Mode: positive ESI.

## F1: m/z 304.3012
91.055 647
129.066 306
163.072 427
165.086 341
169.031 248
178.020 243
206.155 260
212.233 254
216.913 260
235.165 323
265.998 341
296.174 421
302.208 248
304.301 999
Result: The ion is C21H38N+. A better scan would help confirm this. Much of the strong signal is not assigned to this ion. Eluted at 6.1 min.

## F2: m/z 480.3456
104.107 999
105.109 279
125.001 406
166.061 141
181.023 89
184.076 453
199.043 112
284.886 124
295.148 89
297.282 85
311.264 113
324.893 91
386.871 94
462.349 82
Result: Tentatively the lipid LPC O-16:1 (C24H50NO6P, [M+H]+). (p = 0.58). Eluted at 6.1 min.
Peak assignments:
- 104.107: C5H14NO+
- 125.001: C2H6O4P+
- 166.061: C5H13NO3P+

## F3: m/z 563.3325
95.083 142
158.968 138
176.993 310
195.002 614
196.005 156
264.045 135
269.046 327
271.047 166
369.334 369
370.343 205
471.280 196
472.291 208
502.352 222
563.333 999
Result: Best ion formula, uncertain: C26H53NaO9P+. Eluted at 7.5 min.
Peak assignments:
- 195.002: C3H9NaO6P+
- 369.334: C23H45O3+ loss of C3H8NaO6P
- 563.333: precursor

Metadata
Source given for the study: Scleractinia
Mass spectrometer: maXis
Preparation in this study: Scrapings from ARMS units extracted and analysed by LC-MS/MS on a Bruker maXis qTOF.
This injection: method: maXis qTOF LC-MS; material: ARMS unit scrapings; setting: coral reef with pH gradient, Papua New Guinea
Dataset: Papua New Guinea pH gradient ARMS
Tags: marine, coral, ARMS
Accession: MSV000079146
